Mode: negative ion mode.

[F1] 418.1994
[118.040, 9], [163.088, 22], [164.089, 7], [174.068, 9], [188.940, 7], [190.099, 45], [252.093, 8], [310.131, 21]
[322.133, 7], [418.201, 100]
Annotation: C22H24N7O2-; most likely C22H25N7O2 as [M-H]-. No structure assigned. tR 5.4 min.
Assigned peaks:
- 418.201 = C22H24N7O2- precursor
- 310.131 = C16H16N5O2- (loss of C6H8N2)
- 190.099 = C10H12N3O-
- 174.068 = C9H8N3O-
- 163.088 = C9H11N2O-
- 118.040 = C6H4N3-

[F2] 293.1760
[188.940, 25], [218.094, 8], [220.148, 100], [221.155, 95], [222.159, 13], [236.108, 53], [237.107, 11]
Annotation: C17H25O4-; most likely C17H26O4 as [M-H]-. No structure assigned. Class: Prenol lipids. This scan alone may not settle the call. tR 5.4 min.
Assigned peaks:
- 221.155 = C14H21O2- (loss of C3H4O2)
- 220.148 = C14H20O2-•
Ranked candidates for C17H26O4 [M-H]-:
- 6-Gingerol, CCCCCC(O)CC(=O)CCc1ccc(O)c(OC)c1: 0.27
- Embelin, CCCCCCCC=CCCc1c(O)c(O)cc(O)c1O: 0.05
- none of these: 0.68

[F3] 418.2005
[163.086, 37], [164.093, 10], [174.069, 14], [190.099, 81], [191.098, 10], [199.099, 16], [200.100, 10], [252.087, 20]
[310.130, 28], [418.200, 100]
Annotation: C22H24N7O2-; most likely C22H25N7O2 as [M-H]-. No structure assigned. tR 5.4 min.
Assigned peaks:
- 418.200 = C22H24N7O2- precursor
- 310.130 = C16H16N5O2- (loss of C6H8N2)
- 199.099 = C11H11N4-
- 190.099 = C10H12N3O-
- 174.069 = C11H10O2-•
- 163.086 = C7H9N5-•

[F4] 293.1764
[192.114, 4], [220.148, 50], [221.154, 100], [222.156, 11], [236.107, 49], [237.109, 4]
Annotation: [M-H]- of C17H26O4; a weak lead is CC(C)(C)C1=CC(O)(CCC(=O)O)C=C(C(C)(C)C)C1=O or something close to it. tR 5.4 min.
Assigned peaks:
- 221.154 = C14H21O2- (loss of C3H4O2)
- 220.148 = C14H20O2-•
Ranked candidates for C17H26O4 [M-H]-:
- CC(C)(C)C1=CC(O)(CCC(=O)O)C=C(C(C)(C)C)C1=O: 0.44
- 2-(3,5-ditert-butyl-4-hydroxyphenoxy)propanoic acid, CC(Oc1cc(C(C)(C)C)c(O)c(C(C)(C)C)c1)C(=O)O: 0.10
- none of these: 0.46

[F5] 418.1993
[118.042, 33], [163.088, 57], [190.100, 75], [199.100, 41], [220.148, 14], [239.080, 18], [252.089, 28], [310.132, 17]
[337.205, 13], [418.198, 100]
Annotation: Tentative composition C22H24N7O2-. This scan alone may not settle the call. tR 5.5 min.
Assigned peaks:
- 418.198 = C22H24N7O2- precursor
- 252.089 = C13H10N5O- (loss of C9H14N2O)
- 239.080 = C12H9N5O-•
- 220.148 = C14H20O2-•
- 199.100 = C11H11N4-
- 190.100 = C12H14O2-•
- 163.088 = C9H11N2O-
- 118.042 = C8H6O-•
Ranked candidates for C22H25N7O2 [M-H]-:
- Cn1cc(-c2[nH]c3cc(NC(=O)C(N)C4CCCCC4)cc4c3c2C=NNC4=O)cn1: 0.24
- Cc1n[nH]c(C)c1Cc1c(C(=O)N2CCC(c3ccnc4ccnn34)CC2)noc1C: 0.03
- none of these: 0.73

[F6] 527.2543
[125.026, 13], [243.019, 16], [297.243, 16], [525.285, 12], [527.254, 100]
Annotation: Tentative composition C23H43O11S-. This scan alone may not settle the call. tR 6.5 min.

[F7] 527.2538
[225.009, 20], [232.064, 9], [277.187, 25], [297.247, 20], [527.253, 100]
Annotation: Ion formula C23H43O11S-; adduct and structure open. This scan alone may not settle the call. tR 6.5 min.

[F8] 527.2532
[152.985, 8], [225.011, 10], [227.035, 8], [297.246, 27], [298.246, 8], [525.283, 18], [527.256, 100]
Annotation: Tentative composition C23H43O11S-. This scan alone may not settle the call. tR 6.5 min.

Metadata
Species: Asparagopsis taxiformis
Acquired on: Bruker timsTOF
Time: Winter
Material: gametophyte thalli
Sampling year: 2021
Run details: sample source: sample
Title: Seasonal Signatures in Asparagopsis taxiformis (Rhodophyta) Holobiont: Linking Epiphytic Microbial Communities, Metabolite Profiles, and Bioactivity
